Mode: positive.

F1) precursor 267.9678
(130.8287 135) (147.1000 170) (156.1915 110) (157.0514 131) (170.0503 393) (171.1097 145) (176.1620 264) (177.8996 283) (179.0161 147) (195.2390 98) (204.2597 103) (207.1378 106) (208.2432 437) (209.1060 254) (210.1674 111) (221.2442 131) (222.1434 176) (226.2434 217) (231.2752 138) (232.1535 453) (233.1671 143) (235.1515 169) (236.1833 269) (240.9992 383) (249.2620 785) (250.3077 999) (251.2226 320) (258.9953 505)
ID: Likely inorganic or metal-containing ion. A better scan would help confirm this. Observed at 227 s.

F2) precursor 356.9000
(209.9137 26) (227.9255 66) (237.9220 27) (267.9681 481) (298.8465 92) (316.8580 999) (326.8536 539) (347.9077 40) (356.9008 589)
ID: Likely inorganic or metal-containing ion. Observed at 115 s.

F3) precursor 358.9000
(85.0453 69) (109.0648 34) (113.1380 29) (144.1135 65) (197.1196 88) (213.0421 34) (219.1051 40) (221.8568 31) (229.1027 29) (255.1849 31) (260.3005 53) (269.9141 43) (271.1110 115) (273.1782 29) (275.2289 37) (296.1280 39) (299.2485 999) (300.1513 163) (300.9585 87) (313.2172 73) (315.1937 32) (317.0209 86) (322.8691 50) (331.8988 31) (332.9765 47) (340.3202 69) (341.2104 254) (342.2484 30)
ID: Likely inorganic or metal-containing ion. A better scan would help confirm this. Observed at 291 s.

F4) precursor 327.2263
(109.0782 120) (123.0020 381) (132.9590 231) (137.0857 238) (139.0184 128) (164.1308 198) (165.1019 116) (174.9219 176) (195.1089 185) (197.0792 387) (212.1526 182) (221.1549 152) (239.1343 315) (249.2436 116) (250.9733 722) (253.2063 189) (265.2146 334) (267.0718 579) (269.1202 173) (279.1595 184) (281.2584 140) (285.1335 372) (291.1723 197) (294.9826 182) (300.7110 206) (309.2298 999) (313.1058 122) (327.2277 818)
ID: Small ions: 165.1019 C9H13N2O+. Observed at 536 s.

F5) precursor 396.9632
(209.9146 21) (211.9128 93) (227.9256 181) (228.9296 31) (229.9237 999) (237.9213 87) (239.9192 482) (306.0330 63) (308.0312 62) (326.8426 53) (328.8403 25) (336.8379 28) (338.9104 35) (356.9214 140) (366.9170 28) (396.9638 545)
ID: Likely inorganic or metal-containing ion. Observed at 54 s.

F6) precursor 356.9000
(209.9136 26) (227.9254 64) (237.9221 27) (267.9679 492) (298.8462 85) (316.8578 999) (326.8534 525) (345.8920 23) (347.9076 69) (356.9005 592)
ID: Likely inorganic or metal-containing ion. Observed at 44 s.

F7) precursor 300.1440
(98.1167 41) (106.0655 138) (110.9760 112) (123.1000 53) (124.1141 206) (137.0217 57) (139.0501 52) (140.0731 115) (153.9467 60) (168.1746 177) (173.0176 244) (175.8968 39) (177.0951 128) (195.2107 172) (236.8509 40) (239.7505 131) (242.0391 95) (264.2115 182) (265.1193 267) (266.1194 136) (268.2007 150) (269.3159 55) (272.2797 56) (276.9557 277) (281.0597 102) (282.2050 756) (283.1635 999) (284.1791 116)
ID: Small ions: 139.0501 C6H7N2O2+, 106.0655 C7H8N+. Observed at 483 s.

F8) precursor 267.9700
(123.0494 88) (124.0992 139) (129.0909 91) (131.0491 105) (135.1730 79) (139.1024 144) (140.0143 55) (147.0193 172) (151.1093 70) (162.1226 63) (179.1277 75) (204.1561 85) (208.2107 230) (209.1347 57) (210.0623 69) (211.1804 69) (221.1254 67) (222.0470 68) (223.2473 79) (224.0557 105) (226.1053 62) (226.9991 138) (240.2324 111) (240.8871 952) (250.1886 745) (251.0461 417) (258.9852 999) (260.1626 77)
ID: Likely inorganic or metal-containing ion. A better scan would help confirm this. Observed at 8 s.

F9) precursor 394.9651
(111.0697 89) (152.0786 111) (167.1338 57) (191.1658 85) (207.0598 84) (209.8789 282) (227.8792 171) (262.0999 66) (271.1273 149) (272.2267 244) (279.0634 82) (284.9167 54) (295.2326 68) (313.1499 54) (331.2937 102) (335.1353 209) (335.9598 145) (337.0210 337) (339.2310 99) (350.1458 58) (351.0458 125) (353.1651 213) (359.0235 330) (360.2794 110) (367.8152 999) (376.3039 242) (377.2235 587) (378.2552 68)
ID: Likely inorganic or metal-containing ion. A better scan would help confirm this. Observed at 50 s.

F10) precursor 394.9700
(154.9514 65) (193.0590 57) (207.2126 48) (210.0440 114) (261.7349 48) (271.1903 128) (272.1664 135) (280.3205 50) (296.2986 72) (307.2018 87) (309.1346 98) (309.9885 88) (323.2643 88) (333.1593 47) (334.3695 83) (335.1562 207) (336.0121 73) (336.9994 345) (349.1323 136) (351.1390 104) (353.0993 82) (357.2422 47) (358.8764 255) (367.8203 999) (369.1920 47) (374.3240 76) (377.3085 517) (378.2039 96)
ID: Likely inorganic or metal-containing ion. A better scan would help confirm this. Observed at 13 s.

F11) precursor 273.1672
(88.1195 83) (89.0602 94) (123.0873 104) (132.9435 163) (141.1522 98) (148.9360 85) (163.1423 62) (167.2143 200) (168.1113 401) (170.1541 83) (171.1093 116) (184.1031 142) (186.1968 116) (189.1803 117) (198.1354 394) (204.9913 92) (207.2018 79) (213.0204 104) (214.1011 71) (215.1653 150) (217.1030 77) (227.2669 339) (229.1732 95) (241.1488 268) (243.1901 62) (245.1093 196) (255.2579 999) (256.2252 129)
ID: Precursor loses C2H5NO2 to 198.1354. Small ions: 170.1541 C10H20NO+, 89.0602 C4H9O2+. Observed at 172 s.

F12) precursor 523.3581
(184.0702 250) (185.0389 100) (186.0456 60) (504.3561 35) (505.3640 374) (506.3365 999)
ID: Ion formula C26H53NO7P+; adduct and structure open. Likely class: Glycerophospholipids. The selected precursor is its M+1 isotope peak. Observed at 463 s.

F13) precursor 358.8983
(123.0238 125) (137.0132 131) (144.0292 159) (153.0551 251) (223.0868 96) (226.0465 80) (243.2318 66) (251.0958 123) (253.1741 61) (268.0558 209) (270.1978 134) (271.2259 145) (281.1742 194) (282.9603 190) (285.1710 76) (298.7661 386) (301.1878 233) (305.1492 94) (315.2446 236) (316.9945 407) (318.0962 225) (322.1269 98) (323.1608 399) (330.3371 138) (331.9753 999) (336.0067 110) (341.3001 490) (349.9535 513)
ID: Likely inorganic or metal-containing ion. A better scan would help confirm this. Observed at 15 s.

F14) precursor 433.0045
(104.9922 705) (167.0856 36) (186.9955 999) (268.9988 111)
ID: Likely salt cluster ion: C10H15O10Na6+. Observed at 160 s.

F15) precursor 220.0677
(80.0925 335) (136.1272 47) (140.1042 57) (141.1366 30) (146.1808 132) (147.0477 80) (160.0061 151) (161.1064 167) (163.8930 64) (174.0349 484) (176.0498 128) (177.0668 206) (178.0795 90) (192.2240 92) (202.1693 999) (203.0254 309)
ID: Ion formula probably C11H8F2N3+. This ion alone may not settle the call. Much of the strong signal is not assigned to this ion. Observed at 146 s.

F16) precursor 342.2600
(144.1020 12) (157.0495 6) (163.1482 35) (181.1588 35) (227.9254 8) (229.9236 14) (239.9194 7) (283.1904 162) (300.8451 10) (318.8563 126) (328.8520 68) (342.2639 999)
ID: Unknown. Observed at 223 s.

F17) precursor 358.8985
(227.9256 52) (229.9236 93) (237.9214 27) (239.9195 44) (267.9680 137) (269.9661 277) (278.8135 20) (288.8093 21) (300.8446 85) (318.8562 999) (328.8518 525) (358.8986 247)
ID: Likely inorganic or metal-containing ion. Observed at 175 s.

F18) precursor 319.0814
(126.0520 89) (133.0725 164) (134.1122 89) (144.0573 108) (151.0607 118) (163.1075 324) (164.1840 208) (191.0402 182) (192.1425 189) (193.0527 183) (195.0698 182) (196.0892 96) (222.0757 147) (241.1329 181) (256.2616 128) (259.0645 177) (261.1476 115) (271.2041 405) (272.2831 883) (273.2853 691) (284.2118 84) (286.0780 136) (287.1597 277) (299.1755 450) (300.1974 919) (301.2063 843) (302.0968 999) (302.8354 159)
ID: Small ions: 163.1075 C6H15N2O3+. Observed at 143 s.

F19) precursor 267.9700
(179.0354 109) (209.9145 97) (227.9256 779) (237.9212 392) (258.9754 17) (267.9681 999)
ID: Likely inorganic or metal-containing ion. Observed at 119 s.

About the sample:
Source: Homo sapiens
MS platform: LTQ Velos ETD
Preparation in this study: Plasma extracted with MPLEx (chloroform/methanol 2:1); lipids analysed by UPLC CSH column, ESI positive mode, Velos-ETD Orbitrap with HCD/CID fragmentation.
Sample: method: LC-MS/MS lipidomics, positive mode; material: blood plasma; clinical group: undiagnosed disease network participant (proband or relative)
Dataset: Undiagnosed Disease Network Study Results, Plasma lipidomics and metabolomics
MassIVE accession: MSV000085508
